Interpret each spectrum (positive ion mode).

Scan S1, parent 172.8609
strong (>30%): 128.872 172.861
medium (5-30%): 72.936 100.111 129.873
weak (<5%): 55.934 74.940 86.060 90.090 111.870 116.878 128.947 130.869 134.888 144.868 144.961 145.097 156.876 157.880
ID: Likely inorganic or metal-containing ion. Retention time: 247 s.

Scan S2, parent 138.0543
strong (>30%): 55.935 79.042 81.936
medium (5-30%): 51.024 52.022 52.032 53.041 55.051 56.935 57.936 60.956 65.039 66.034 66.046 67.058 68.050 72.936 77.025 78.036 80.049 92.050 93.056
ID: The ion is C7H8NO2+. Some main peaks are unassigned, so the spectrum may be mixed. Retention time: 243 s.

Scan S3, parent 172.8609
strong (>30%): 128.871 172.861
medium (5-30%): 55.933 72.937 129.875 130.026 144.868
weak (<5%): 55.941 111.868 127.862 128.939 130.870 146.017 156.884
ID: Likely inorganic or metal-containing ion. Retention time: 248 s.

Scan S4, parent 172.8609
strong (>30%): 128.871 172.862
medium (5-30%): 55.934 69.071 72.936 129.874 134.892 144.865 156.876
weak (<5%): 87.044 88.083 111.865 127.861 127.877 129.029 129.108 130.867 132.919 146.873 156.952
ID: Likely inorganic or metal-containing ion. Retention time: 250 s.

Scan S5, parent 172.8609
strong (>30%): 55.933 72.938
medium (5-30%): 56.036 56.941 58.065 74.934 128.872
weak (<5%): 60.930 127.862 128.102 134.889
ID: Likely inorganic or metal-containing ion. Retention time: 250 s.

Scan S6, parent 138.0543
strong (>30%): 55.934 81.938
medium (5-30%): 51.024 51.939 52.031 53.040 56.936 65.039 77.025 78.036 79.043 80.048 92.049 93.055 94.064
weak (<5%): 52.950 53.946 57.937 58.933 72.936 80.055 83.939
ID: The ion is C7H8NO2+. Some main peaks are unassigned, so the spectrum may be mixed. Retention time: 245 s.

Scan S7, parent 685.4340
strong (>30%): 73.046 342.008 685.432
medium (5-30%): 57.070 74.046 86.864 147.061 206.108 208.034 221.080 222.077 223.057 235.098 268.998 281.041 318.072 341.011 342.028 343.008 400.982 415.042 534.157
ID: Tentative composition C42H63NaO4P+. This ion alone may not settle the call. Retention time: 240 s.

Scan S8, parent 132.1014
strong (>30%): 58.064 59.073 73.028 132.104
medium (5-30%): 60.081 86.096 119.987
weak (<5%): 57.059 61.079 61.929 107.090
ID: Candidate ion formulas, none certain: C6H14NO2+ 0.77. The first would be C6H13NO2 as [M+H]+. Under C6H14NO2+: peaks explained: 86.096 C5H12N+, 73.028 C3H5O2+, 60.081 C3H10N+, 58.064 C3H8N+. Mass differences fit C3H9N to 73.028. Retention time: 241 s.

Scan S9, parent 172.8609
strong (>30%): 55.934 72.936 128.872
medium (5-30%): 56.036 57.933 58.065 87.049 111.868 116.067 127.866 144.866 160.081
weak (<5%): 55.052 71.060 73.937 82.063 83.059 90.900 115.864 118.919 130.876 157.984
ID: Likely inorganic or metal-containing ion. Retention time: 250 s.

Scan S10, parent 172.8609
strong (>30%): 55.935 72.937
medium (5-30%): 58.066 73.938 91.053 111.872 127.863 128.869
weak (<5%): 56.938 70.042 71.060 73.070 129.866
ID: Likely inorganic or metal-containing ion. Retention time: 248 s.

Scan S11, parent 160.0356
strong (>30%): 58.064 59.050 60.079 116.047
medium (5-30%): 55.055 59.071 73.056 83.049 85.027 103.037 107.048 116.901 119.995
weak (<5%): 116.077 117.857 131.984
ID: Tentative composition C7H7NNaO2+. A better scan would help confirm this. Some main peaks are unassigned, so the spectrum may be mixed. Retention time: 242 s.

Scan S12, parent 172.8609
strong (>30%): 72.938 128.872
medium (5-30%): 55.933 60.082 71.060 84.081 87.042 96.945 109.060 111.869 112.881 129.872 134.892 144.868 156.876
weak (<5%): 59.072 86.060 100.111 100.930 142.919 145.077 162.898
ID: Likely inorganic or metal-containing ion. Retention time: 248 s.

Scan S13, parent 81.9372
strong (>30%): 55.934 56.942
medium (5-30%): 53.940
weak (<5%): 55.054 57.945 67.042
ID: Likely inorganic or metal-containing ion. Retention time: 248 s.

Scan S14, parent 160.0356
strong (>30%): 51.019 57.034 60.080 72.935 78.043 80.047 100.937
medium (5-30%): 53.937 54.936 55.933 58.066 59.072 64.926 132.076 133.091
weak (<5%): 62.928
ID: Tentative composition C7H7NNaO2+. A better scan would help confirm this. Some main peaks are unassigned, so the spectrum may be mixed. Retention time: 242 s.

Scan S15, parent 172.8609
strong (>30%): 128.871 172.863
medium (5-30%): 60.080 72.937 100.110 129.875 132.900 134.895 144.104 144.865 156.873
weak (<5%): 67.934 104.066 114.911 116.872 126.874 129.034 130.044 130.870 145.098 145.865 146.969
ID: Likely inorganic or metal-containing ion. Retention time: 251 s.

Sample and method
Source: Antarctic bacteria
Acquired on: Agilent QTOF
Preparation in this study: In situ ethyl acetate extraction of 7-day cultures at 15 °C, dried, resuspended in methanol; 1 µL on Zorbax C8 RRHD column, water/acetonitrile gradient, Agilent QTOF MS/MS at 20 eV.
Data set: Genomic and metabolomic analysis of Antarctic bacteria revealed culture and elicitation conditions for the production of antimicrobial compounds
